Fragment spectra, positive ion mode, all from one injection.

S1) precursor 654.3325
# DOMINANT (> 30 %)
581.2411 [C29H43O8P2+], 637.3037 [C33H51O8P2+]
# INTERMEDIATE (10–30 %)
525.1779 [C25H35O8P2+], 654.3275 [C33H54NO8P2+ (precursor)]
# MINOR (≤ 10 %)
337.0233, 393.0867, 469.1178
Assignment: Tentatively CC(C)(C)c1ccc(OP2(=O)OCC3(CO2)COP(=O)(Oc2ccc(C(C)(C)C)cc2C(C)(C)C)OC3)c(C(C)(C)C)c1 (C33H50O8P2, [M+NH4]+). Observed at 2.8 min.
Chance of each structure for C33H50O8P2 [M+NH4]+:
- CC(C)(C)c1ccc(OP2(=O)OCC3(CO2)COP(=O)(Oc2ccc(C(C)(C)C)cc2C(C)(C)C)OC3)c(C(C)(C)C)c1, p=0.55
- other, p=0.45

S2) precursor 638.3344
# DOMINANT (> 30 %)
621.3093 [C33H51O7P2+]
# INTERMEDIATE (10–30 %)
509.1851 [C25H35O7P2+], 565.2455 [C29H43O7P2+], 638.3312 [C33H54NO7P2+ (precursor)]
# MINOR (≤ 10 %)
215.1422, 223.0522, 271.2070, 279.1138, 335.1768, 397.0630, 453.1246 [C21H27O7P2+]
Assignment: Best ion formula, uncertain: C33H54NO7P2+. Observed at 5.1 min.
Chance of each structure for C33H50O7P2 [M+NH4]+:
- CC(C)(C)c1ccc(OP2OCC3(CO2)COP(=O)(Oc2ccc(C(C)(C)C)cc2C(C)(C)C)OC3)c(C(C)(C)C)c1, p=0.39
- other, p=0.61

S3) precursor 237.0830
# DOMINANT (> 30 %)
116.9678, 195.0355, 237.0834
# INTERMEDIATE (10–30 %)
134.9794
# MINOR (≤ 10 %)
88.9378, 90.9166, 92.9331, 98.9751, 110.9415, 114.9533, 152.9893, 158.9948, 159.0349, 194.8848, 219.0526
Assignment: Reads as calcium adduct ion (CaC8H21O3S+). Observed at 1.3 min.

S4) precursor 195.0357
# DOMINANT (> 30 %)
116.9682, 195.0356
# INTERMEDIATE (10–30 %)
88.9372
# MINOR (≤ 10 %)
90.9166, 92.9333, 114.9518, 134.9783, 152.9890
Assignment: Reads as inorganic or metal-containing ion. Observed at 1.1 min.

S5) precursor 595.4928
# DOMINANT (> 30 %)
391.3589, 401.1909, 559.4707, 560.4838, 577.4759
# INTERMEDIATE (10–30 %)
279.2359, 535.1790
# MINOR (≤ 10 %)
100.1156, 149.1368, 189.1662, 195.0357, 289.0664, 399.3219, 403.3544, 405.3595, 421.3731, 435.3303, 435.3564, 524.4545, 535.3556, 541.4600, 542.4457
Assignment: Best ion formula, uncertain: C36H67O6+. Observed at 2.4 min.

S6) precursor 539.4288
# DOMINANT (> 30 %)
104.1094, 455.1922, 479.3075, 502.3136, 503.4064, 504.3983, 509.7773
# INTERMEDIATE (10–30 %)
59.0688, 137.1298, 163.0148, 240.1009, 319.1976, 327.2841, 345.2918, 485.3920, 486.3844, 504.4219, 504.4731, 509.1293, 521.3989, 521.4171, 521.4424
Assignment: Best ion formula, uncertain: C32H59O6+. Observed at 1.3 min.

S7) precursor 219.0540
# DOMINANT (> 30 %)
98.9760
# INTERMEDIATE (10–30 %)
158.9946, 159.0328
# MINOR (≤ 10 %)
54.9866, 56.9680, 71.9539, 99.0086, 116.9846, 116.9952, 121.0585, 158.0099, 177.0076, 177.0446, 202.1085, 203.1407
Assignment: Reads as metal adduct ion. Observed at 3.2 min.

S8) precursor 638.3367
# DOMINANT (> 30 %)
509.1830 [C25H35O7P2+], 565.2446 [C29H43O7P2+], 621.3055
# INTERMEDIATE (10–30 %)
271.2062 [C19H27O+], 279.1145, 335.1768, 453.1205 [C21H27O7P2+], 638.3321 [C33H54NO7P2+ (precursor)]
# MINOR (≤ 10 %)
215.1434 [C15H19O+], 223.0520 [C11H12O3P+], 241.0634, 241.1959, 243.1746, 297.1255, 397.0599 [C17H19O7P2+], 433.1535 [C19H31O7P2+], 619.3234, 622.3572, 622.7273, 622.9400, 623.1341, 623.3210
Assignment: Best ion formula, uncertain: C33H54NO7P2+. Observed at 4.8 min.
Chance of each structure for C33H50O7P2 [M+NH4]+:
- CC(C)(C)c1ccc(OP2OCC3(CO2)COP(=O)(Oc2ccc(C(C)(C)C)cc2C(C)(C)C)OC3)c(C(C)(C)C)c1, p=0.39
- other, p=0.61

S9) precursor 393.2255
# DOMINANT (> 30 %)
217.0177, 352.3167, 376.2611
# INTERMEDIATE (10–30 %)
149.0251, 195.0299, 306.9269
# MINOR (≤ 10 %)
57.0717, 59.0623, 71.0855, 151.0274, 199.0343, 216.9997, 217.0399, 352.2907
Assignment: Best ion formula, uncertain: C22H33O6+. This scan alone may not settle the call. Some main peaks are unassigned, so the spectrum may be mixed. Observed at 3.3 min.

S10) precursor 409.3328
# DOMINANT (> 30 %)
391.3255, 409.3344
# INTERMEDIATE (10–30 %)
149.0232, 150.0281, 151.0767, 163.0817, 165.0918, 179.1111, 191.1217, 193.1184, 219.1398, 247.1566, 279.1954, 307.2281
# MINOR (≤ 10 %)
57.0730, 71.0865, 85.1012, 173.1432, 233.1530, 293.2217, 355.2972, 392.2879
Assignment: Losses from the precursor: H2O to 391.3255. Fragments with one fitting formula: 151.0767 C9H11O2+, 85.1012 C6H13+, 71.0865 C5H11+. Observed at 4.8 min.

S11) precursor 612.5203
# DOMINANT (> 30 %)
279.2323 [C18H31O2+], 559.4722 [C36H63O4+], 577.4818 [C36H65O5+], 595.4879
# INTERMEDIATE (10–30 %)
297.2442 [C18H33O3+], 315.2534 [C18H35O4+], 391.3563 [C26H47O2+], 405.3723 [C27H49O2+], 435.3468, 612.5171 [C36H70NO6+ (precursor)]
# MINOR (≤ 10 %)
139.1121, 185.1183, 245.2287, 261.2220, 263.2366, 281.2481, 317.2675, 375.3596, 417.3354, 421.3649, 523.4498, 541.4603 [C36H61O3+]
Assignment: Likely formula C36H66O6 ([M+NH4]+, ion C36H70NO6+). Observed at 2.6 min.

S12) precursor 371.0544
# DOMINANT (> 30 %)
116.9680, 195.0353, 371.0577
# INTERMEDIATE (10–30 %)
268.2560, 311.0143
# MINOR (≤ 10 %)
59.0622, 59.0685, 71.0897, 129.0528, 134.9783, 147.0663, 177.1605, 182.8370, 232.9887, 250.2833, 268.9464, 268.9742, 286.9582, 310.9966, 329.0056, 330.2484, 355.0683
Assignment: Reads as metal adduct ion. This scan alone may not settle the call. Observed at 3.3 min.

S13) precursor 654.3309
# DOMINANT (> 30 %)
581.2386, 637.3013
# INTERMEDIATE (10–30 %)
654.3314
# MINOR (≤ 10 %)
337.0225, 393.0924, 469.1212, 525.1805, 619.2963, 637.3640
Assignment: Ranked ion formulas (unconfirmed): C36H46F2N3O6+, score 0.19. Observed at 3.1 min.

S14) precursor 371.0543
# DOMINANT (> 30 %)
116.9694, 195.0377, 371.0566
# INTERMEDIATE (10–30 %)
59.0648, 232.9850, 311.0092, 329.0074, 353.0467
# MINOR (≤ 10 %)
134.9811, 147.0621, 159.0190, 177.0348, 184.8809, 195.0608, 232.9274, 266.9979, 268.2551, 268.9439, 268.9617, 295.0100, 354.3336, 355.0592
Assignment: Reads as metal adduct ion. This scan alone may not settle the call. Observed at 3.0 min.

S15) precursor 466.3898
# DOMINANT (> 30 %)
403.3547 [C27H47O2+], 413.3469, 431.3514 [C28H47O3+], 449.3601 [C28H49O4+]
# INTERMEDIATE (10–30 %)
297.2555, 395.3391
# MINOR (≤ 10 %)
107.0937, 123.1141, 189.1607, 195.0425, 203.1371, 247.2396, 277.2175 [C18H29O2+], 279.2282, 293.2421, 333.2702, 347.3038, 385.3347, 389.3637 [C23H49O4+], 403.3824, 405.3722 [C27H49O2+], 449.4005
Assignment: A weak lead: FA 28:4;O2, C28H48O4, [M+NH4]+. Observed at 2.4 min.

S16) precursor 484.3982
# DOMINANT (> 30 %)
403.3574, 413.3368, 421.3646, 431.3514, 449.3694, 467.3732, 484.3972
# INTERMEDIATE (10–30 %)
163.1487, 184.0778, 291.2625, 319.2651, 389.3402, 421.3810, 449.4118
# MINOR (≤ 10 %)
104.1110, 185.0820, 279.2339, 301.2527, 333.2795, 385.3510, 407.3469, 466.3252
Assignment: Losses from the precursor: NH3 to 467.3732. Fragments with one fitting formula: 163.1487 C12H19+. Observed at 1.3 min.

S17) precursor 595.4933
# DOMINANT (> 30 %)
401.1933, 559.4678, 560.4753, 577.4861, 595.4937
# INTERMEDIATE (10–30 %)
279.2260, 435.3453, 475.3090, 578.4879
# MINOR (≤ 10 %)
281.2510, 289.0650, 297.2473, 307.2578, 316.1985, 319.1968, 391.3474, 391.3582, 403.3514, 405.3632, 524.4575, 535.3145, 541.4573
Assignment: Composition C36H67O6+; not identified further. This scan alone may not settle the call. Observed at 2.6 min.

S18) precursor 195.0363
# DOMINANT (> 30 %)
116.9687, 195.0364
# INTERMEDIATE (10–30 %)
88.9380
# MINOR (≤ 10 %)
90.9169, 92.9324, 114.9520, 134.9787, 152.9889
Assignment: Reads as inorganic or metal-containing ion. Observed at 3.2 min.

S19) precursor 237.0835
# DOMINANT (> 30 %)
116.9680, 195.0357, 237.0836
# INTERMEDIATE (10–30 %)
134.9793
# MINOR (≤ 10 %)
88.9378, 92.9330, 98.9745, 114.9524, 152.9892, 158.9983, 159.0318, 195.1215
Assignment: Reads as calcium adduct ion (CaC8H21O3S+). Observed at 3.0 min.

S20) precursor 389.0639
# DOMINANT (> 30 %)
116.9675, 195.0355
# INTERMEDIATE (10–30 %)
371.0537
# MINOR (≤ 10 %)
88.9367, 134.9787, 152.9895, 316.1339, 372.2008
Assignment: Possibly a dimer of the ion at 195.0355. Losses from the precursor: H2O to 371.0537. Observed at 1.1 min.

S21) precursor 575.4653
# DOMINANT (> 30 %)
557.4589 [C36H61O4+], 575.4666 [C36H63O5+ (precursor)]
# INTERMEDIATE (10–30 %)
539.4471 [C36H59O3+]
# MINOR (≤ 10 %)
195.0364, 232.9818, 279.2260, 291.2417, 387.3595, 389.3375, 389.3502, 403.3510, 403.3680, 433.3303 [C27H45O4+], 461.3622 [C29H49O4+], 475.3813 [C30H51O4+], 513.1819, 515.1973, 515.2391, 515.3467, 521.4478, 543.3880, 557.4920
Assignment: Likely formula C36H62O5 ([M+H]+, ion C36H63O5+). Observed at 2.8 min.

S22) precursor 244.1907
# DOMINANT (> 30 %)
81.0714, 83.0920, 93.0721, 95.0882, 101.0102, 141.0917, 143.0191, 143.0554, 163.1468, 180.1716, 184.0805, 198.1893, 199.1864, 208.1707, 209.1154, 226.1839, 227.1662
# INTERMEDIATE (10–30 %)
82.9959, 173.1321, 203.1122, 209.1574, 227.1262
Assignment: Losses from the precursor: NH3 to 227.1662, 2 H2O to 208.1707. Observed at 3.1 min.

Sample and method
Species: Homo sapiens
Material: fasted plasma
Method: positive mode QTOF
Clinical group: healthy control
Title: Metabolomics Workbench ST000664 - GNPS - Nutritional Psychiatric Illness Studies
